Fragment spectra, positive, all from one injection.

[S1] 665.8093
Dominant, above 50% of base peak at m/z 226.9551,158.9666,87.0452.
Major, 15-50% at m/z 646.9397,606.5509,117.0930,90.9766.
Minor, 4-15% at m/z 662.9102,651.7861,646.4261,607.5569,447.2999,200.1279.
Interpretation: Reads as inorganic or metal-containing ion. A better scan would help confirm this. Confidence 0.73. Retention 11.4 min.

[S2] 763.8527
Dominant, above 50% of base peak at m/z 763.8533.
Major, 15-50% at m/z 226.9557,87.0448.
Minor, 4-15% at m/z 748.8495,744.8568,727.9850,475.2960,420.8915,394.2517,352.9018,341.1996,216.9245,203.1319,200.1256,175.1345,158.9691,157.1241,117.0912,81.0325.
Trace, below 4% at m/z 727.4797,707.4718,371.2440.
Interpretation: By mass alone: 157.1241 C9H17O2+, 87.0448 C4H7O2+. Retention 11.2 min.

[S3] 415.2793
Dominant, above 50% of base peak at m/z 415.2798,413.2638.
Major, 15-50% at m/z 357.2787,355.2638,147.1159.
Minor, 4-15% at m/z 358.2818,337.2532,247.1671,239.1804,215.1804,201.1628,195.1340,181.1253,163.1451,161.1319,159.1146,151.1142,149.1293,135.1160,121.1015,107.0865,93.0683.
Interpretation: Peaks explained: 215.1804 C16H23+, 195.1340 C10H20NaO2+, 121.1015 C9H13+, 107.0865 C8H11+. Ion formula C24H40NaO4+; adduct and structure open. Class: Steroids and steroid derivatives. Confidence 1.00. Retention 6.3 min.

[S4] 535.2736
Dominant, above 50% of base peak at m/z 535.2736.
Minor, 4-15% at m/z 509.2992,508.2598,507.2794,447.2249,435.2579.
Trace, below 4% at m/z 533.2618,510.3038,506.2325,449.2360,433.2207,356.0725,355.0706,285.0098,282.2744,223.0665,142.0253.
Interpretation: Reads as siloxane background ion. A better scan would help confirm this. Confidence 0.92. Retention 8.7 min.

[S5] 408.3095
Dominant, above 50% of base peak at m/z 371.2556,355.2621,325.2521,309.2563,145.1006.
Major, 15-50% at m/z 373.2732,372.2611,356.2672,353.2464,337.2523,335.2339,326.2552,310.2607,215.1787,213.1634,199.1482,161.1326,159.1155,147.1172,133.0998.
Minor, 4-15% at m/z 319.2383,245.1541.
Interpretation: Mass differences fit H2O + NH3 to 373.2732. Main product ions: 355.2621 C24H35O2+, 325.2521 C23H33O+, 309.2563 C23H33+, 159.1155 C12H15+, 147.1172 C11H15+, 145.1006 C11H13+. Likely 12-Ketolithocholic acid, CC(CCC(=O)O)C1CCC2C3CCC4CC(O)CCC4(C)C3CC(=O)C12C or a close isomer (C24H38O4, [M+NH4]+). Class: Steroids and steroid derivatives. Confidence 0.87. Retention 6.0 min.
Chance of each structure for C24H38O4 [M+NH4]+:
12-Ketolithocholic acid, CC(CCC(=O)O)C1CCC2C3CCC4CC(O)CCC4(C)C3CC(=O)C12C, p=40%
7alpha-hydroxy-3-oxo-5beta-cholan-24-oate, CC(CCC(=O)O)C1CCC2C3C(O)CC4CC(=O)CCC4(C)C3CCC12C, p=8%
7beta-Hydroxy-12-oxo-5beta-cholan-24-oic Acid, CC(CCC(=O)O)C1CCC2C3C(O)CC4CCCCC4(C)C3CC(=O)C12C, p=5%
CC(CCC(=O)O)C1CCC2C3CC(=O)C4CC(O)CCC4(C)C3CCC12C, p=3%
none of these, p=44%

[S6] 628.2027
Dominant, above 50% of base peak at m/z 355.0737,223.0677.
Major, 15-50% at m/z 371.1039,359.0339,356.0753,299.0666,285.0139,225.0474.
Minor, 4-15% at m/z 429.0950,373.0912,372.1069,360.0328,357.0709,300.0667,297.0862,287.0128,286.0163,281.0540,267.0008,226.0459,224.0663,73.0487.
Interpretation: Reads as siloxane background ion. A better scan would help confirm this. Confidence 0.60. Retention 9.2 min.

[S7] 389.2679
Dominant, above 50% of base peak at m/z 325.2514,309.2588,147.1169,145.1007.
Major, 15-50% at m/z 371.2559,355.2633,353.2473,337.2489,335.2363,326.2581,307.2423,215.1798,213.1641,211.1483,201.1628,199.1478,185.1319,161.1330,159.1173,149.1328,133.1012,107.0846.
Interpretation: Mass differences fit H2O to 371.2559, 2 H2O to 353.2473, 3 H2O to 335.2363, CH2O2 + H2O to 325.2514. Ion formula C24H37O4+; adduct and structure open. A better scan would help confirm this. Confidence 0.98. Retention 6.1 min.

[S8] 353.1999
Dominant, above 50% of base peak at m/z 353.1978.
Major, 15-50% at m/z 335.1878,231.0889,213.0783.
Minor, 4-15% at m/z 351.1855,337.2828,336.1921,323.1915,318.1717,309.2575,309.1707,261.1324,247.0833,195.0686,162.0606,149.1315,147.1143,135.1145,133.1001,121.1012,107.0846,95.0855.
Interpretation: Mass differences fit H2O to 335.1878, CH2O to 323.1915. Retention 5.9 min.

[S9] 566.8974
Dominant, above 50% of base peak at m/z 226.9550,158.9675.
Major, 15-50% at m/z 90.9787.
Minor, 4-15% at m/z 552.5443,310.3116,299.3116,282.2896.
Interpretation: Reads as inorganic or metal-containing ion. Confidence 0.80. Retention 11.0 min.

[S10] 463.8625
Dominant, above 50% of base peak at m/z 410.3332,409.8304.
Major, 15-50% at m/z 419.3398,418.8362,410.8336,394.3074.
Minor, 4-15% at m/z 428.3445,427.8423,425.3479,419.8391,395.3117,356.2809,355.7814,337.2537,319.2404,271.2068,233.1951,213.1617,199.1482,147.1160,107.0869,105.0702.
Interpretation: Mass differences fit 2 H2O to 427.8423, 3 H2O to 409.8304. By mass alone: 107.0869 C8H11+. Retention 5.7 min.

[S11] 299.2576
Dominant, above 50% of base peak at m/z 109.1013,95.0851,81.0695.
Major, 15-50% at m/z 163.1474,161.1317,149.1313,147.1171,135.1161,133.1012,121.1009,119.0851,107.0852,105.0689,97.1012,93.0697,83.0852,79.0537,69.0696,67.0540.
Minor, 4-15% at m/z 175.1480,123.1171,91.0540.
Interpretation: A weak lead: FA 18:1;O, C18H34O3, [M+H]+. Confidence 0.51. Retention 6.9 min.

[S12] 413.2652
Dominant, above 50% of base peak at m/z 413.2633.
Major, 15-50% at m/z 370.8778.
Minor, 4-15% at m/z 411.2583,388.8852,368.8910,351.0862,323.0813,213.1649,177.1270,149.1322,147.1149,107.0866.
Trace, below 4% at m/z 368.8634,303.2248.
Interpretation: Ion formula C24H38NaO4+; adduct and structure open. A better scan would help confirm this. Retention 5.8 min.

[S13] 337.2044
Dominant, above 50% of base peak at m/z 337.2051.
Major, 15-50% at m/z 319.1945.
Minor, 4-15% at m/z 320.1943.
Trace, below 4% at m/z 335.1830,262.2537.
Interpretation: Mass differences fit H2O to 319.1945. Likely formula C19H29ClN2O ([M+H]+, ion C19H30ClN2O+). A better scan would help confirm this. Confidence 0.73. Retention 7.0 min.
Chance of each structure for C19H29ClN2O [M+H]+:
CN1CCN(CC(c2cccc(Cl)c2)C2(O)CCCCC2)CC1, p=37%
none of these, p=63%

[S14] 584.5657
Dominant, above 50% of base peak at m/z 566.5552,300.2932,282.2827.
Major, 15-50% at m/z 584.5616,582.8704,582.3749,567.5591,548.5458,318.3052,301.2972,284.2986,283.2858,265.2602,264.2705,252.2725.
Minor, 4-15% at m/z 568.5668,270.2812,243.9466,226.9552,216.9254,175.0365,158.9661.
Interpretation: Mass differences fit H2O to 566.5552, 2 H2O to 548.5458. Likely formula C36H73NO4 ([M+H]+, ion C36H74NO4+). A better scan would help confirm this. Confidence 0.92. Retention 11.4 min.

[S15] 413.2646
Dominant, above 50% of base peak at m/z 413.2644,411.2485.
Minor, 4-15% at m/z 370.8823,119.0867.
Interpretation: Ion formula C24H38NaO4+; adduct and structure open. Retention 6.0 min.

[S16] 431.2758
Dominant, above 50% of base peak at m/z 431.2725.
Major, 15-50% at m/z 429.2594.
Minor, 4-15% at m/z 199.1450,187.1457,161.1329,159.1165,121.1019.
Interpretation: Assigned ions: 161.1329 C12H17+, 121.1019 C9H13+. Best ion formula, uncertain: C24H40NaO5+. Retention 5.3 min.

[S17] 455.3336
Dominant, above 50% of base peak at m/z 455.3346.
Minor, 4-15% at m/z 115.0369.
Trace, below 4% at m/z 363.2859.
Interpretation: Likely formula C24H48O6 ([M+Na]+, ion C24H48NaO6+). A better scan would help confirm this. Confidence 0.82. Retention 7.5 min.

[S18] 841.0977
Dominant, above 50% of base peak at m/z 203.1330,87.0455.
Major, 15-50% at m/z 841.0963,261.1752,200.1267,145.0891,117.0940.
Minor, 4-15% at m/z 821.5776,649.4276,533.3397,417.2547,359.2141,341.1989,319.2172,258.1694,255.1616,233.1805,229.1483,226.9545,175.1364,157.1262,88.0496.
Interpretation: By mass alone: 87.0455 C4H7O2+. Retention 10.5 min.

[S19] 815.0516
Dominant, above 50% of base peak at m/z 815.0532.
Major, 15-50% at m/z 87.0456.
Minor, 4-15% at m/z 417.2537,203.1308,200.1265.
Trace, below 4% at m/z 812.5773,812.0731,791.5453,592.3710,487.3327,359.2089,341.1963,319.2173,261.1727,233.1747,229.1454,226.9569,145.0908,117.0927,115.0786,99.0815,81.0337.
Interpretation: By mass alone: 117.0927 C6H13O2+, 87.0456 C4H7O2+. Retention 10.4 min.

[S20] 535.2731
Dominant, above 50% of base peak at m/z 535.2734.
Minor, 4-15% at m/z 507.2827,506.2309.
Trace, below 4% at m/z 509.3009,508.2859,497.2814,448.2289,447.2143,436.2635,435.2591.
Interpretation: Reads as siloxane background ion. A better scan would help confirm this. Confidence 0.93. Retention 8.7 min.

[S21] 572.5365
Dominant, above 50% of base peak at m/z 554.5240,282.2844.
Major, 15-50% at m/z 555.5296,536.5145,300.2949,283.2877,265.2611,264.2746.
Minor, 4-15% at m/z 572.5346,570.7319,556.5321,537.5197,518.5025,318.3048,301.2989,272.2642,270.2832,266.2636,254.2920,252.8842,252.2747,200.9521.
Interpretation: Mass differences fit H2O to 554.5240, 2 H2O to 536.5145. Retention 10.3 min.

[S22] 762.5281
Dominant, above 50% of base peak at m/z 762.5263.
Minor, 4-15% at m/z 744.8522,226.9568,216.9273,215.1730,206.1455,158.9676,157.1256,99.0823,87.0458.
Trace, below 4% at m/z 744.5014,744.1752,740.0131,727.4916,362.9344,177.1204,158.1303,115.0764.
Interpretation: Mass differences fit H2O + NH3 to 727.4916. By mass alone: 99.0823 C6H11O+, 87.0458 C4H7O2+. Retention 10.6 min.

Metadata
Source: Mus musculus
Instrument: maXis
Study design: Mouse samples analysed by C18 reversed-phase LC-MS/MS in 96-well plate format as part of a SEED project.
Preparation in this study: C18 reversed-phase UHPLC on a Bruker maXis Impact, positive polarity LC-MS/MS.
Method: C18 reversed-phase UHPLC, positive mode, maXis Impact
Project: SEED - select analysis files
